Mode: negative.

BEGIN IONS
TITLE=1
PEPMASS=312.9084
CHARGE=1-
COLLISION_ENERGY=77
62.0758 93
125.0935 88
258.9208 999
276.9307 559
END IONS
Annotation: Reads as inorganic or metal-containing ion. Confidence 0.65. RT = 8.0 min

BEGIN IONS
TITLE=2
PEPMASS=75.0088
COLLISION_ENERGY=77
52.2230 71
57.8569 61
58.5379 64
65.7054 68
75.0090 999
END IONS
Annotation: The ion is C2H3O3-. This scan alone may not settle the call. RT = 8.0 min

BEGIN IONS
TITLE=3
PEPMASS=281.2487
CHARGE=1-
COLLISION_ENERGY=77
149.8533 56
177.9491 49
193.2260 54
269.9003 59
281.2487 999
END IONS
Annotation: The ion is C18H33O2-. RT = 8.1 min

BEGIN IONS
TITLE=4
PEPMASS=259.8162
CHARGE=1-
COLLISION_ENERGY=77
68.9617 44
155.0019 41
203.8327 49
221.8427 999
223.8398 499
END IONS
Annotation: Reads as inorganic or metal-containing ion. Confidence 0.80. RT = 8.0 min

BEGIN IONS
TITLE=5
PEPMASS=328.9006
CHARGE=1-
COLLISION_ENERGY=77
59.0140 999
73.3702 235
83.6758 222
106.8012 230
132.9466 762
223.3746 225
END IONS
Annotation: Probably not a sample metabolite as such: salt cluster ion, C4H9O8ClPK2-. Confidence 0.91. RT = 8.1 min

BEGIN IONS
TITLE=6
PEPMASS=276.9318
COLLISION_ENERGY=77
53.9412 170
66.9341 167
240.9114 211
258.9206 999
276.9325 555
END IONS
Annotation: Reads as inorganic or metal-containing ion. Confidence 0.65. RT = 8.0 min

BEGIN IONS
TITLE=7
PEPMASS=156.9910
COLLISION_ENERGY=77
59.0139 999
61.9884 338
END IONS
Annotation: Mass differences fit H3PO4 to 59.0139. RT = 8.0 min

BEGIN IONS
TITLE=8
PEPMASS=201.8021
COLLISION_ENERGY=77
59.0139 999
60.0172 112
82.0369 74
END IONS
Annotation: Reads as inorganic or metal-containing ion. This scan alone may not settle the call. Confidence 0.78. RT = 8.0 min

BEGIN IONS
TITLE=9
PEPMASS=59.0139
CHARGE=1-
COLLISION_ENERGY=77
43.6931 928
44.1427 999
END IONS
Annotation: The ion is C2H3O2-. This scan alone may not settle the call. Much of the strong signal is not assigned to this ion. RT = 8.0 min

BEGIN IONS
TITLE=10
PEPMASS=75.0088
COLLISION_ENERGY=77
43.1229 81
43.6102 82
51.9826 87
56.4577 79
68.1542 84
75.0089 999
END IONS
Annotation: The ion is C2H3O3-. This scan alone may not settle the call. RT = 8.1 min

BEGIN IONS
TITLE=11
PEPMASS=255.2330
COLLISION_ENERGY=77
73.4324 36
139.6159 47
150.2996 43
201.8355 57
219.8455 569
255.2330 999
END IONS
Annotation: The ion is C16H31O2-. This scan alone may not settle the call. RT = 8.0 min

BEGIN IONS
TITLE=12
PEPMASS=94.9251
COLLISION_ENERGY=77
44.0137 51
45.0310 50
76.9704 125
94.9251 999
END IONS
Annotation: Reads as inorganic or metal-containing ion. This scan alone may not settle the call. Confidence 0.78. RT = 8.0 min

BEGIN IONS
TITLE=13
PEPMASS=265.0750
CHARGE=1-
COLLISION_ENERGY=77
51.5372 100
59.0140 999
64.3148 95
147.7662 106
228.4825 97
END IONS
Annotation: Ion formula probably C10H17O6S-. This scan alone may not settle the call. Confidence 0.79. RT = 8.1 min.
Peaks: 59.0140 C2H3O2-

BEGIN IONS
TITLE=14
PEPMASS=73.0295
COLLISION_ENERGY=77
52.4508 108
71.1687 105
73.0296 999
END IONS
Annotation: The ion is C3H5O2-. This scan alone may not settle the call. RT = 8.1 min

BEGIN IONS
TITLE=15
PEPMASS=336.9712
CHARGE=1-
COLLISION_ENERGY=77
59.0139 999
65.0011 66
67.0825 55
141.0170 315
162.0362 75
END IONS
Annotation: Probably not a sample metabolite as such: salt cluster ion, C8H12O8NaK2-. This scan alone may not settle the call. Confidence 0.77. RT = 8.1 min

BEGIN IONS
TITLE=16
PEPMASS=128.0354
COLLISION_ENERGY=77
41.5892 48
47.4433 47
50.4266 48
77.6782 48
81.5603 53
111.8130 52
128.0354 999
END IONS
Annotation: The ion is C5H6NO3-. This scan alone may not settle the call. RT = 8.0 min

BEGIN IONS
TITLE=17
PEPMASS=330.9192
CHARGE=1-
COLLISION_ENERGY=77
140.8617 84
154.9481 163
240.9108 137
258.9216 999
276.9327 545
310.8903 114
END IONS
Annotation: Reads as inorganic or metal-containing ion. Confidence 0.80. RT = 8.0 min

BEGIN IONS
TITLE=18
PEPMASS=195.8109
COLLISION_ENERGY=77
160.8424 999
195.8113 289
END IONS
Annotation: Reads as inorganic or metal-containing ion. This scan alone may not settle the call. Confidence 0.78. RT = 8.0 min

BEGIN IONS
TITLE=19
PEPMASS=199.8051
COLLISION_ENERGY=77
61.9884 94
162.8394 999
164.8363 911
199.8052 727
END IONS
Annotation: Reads as inorganic or metal-containing ion. This scan alone may not settle the call. Confidence 0.78. RT = 8.0 min

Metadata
Species: Escherichia coli
Mass spectrometer: Thermo Orbitrap Exploris 240
Dose: 4x MIC
Time: 4 h
Strain: clinical isolate
Material: bacterial cell pellet
Project: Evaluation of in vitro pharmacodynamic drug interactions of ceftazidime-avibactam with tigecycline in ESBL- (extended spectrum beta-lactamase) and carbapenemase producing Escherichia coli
